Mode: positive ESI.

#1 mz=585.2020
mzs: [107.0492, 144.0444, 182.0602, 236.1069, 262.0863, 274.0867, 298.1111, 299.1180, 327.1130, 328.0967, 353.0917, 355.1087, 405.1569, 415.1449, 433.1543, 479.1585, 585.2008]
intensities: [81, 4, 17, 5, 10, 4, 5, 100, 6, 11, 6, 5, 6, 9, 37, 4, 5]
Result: Candidate ion formulas, none certain: C36H29N2O6+, score 0.14. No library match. RT = 233 s

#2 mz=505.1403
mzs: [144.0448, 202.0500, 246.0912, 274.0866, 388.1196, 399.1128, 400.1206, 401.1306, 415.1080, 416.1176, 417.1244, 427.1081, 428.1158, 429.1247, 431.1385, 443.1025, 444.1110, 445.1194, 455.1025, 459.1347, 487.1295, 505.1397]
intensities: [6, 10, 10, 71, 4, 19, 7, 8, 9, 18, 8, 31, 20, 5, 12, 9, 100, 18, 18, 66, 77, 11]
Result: C30H21N2O6+; most likely C30H20N2O6 as [M+H]+. No structure assigned. Estimated probability 0.80. RT = 245 s.
Peaks:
  m/z 144.0448 C9H6NO+
  m/z 202.0500 C11H8NO3+
  m/z 246.0912 C17H12NO+
  m/z 274.0866 C18H12NO2+
  m/z 399.1128 C27H15N2O2+
  m/z 401.1306 C27H17N2O2+
  m/z 415.1080 C27H15N2O3+ (loss of C3H6O3)
  m/z 416.1176 C27H16N2O3+•
  m/z 417.1244 C27H17N2O3+ (loss of C3H4O3)
  m/z 427.1081 C28H15N2O3+ (loss of C2H6O3)
  m/z 429.1247 C28H17N2O3+ (loss of C2H4O3)
  m/z 431.1385 C28H19N2O3+ (loss of C2H2O3)
  m/z 443.1025 C28H15N2O4+ (loss of C2H6O2)
  m/z 444.1110 C28H16N2O4+•
  m/z 445.1194 C28H17N2O4+ (loss of C2H4O2)
  m/z 455.1025 C29H15N2O4+ (loss of CH6O2)
  m/z 459.1347 C29H19N2O4+ (loss of CH2O2)
  m/z 487.1295 C30H19N2O5+ (loss of H2O)
  m/z 505.1397 C30H21N2O6+ (precursor)

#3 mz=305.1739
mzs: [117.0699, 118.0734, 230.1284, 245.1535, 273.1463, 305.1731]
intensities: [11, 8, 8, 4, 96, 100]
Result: Ion formula probably C18H25O4+. A better scan would help confirm this. RT = 239 s

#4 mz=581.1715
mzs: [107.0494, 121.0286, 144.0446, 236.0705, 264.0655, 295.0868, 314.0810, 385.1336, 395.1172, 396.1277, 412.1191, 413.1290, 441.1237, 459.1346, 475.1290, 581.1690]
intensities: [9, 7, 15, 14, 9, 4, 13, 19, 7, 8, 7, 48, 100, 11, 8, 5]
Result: C36H25N2O6+; most likely C36H24N2O6 as [M+H]+. No structure assigned. A better scan would help confirm this. Estimated probability 0.77. RT = 236 s.
Peaks:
  m/z 107.0494 C7H7O+
  m/z 121.0286 C7H5O2+
  m/z 144.0446 C9H6NO+
  m/z 236.0705 C15H10NO2+
  m/z 264.0655 C16H10NO3+
  m/z 295.0868 C20H11N2O+
  m/z 314.0810 C20H12NO3+
  m/z 385.1336 C27H17N2O+
  m/z 395.1172 C28H15N2O+
  m/z 412.1191 C25H18NO5+
  m/z 413.1290 C28H17N2O2+
  m/z 441.1237 C29H17N2O3+
  m/z 459.1346 C29H19N2O4+
  m/z 475.1290 C29H19N2O5+
  m/z 581.1690 C36H25N2O6+ (precursor)

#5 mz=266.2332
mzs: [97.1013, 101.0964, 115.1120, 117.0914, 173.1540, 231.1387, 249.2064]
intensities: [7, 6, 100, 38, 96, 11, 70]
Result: Tentatively Tri(propylene glycol) butyl ether, CCCCOCC(C)OCC(C)OCC(C)O (C13H28O4, [M+NH4]+). Estimated probability 0.58. RT = 230 s.
Ranked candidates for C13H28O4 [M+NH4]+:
  58% Tri(propylene glycol) butyl ether, CCCCOCC(C)OCC(C)OCC(C)O
  8% 3-[3-(3-butoxypropoxy)propoxy]propan-1-ol, CCCCOCCCOCCCOCCCO
  34% not listed
Peaks:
  m/z 97.1013 C7H13+
  m/z 101.0964 C6H13O+
  m/z 115.1120 C7H15O+
  m/z 117.0914 C6H13O2+
  m/z 173.1540 C10H21O2+ (loss of C3H11NO2)
  m/z 249.2064 C13H29O4+ (loss of NH3)

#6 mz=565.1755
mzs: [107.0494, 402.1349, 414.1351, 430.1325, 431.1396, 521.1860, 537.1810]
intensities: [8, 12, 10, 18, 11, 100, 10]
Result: Mass differences fit CO to 537.1810, CO2 to 521.1860. No formula scored well. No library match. RT = 234 s

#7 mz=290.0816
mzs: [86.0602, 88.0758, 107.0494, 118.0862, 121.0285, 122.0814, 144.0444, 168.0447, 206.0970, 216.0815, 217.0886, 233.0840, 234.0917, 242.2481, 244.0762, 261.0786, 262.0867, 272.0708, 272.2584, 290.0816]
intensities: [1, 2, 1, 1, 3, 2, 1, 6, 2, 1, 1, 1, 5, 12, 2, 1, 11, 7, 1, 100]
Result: C18H12NO3+; most likely C18H11NO3 as [M+H]+. No structure assigned. Estimated probability 0.94. RT = 248 s.
Peaks:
  m/z 121.0285 C7H5O2+
  m/z 144.0444 C9H6NO+
  m/z 168.0447 C11H6NO+
  m/z 206.0970 C15H12N+ (loss of C3O3)
  m/z 216.0815 C16H10N+ (loss of C2H2O3)
  m/z 234.0917 C16H12NO+ (loss of C2O2)
  m/z 244.0762 C17H10NO+ (loss of CH2O2)
  m/z 262.0867 C17H12NO2+ (loss of CO)
  m/z 272.0708 C18H10NO2+ (loss of H2O)
  m/z 290.0816 C18H12NO3+ (precursor)

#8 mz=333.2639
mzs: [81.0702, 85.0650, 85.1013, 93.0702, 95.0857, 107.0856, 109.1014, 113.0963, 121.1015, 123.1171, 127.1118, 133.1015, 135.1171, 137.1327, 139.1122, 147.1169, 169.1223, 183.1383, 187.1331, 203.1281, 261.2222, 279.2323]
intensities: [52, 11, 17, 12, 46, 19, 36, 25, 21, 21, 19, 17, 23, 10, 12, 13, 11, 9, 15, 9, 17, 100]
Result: C18H37O5+; most likely C18H36O5 as [M+H]+. No structure assigned. Estimated probability 1.00. RT = 246 s.
Ranked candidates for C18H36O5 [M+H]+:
  9% 9,11,12-trihydroxyoctadecanoic acid, CCCCCCC(O)C(O)CC(O)CCCCCCCC(=O)O
  6% 10,11,12-trihydroxyoctadecanoic acid, CCCCCCC(O)C(O)C(O)CCCCCCCCC(=O)O
  5% 9,10,12-trihydroxyoctadecanoic acid, CCCCCCC(O)CC(O)C(O)CCCCCCCC(=O)O
  80% not listed
Peaks:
  m/z 81.0702 C6H9+
  m/z 85.0650 C5H9O+
  m/z 85.1013 C6H13+
  m/z 93.0702 C7H9+
  m/z 95.0857 C7H11+
  m/z 107.0856 C8H11+
  m/z 109.1014 C8H13+
  m/z 113.0963 C7H13O+
  m/z 121.1015 C9H13+
  m/z 123.1171 C9H15+
  m/z 127.1118 C8H15O+
  m/z 133.1015 C10H13+
  m/z 135.1171 C10H15+
  m/z 137.1327 C10H17+
  m/z 139.1122 C9H15O+
  m/z 147.1169 C11H15+
  m/z 169.1223 C10H17O2+
  m/z 183.1383 C11H19O2+
  m/z 187.1331 C10H19O3+
  m/z 203.1281 C10H19O4+
  m/z 261.2222 C18H29O+ (loss of H8O4)
  m/z 279.2323 C18H31O2+ (loss of 3 H2O)

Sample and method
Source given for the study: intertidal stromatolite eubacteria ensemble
Mass spectrometer: Q Exactive
Preparation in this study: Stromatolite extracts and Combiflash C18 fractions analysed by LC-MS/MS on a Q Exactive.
Material: stromatolite
Setting: intertidal pool
Flag: 3
Dataset: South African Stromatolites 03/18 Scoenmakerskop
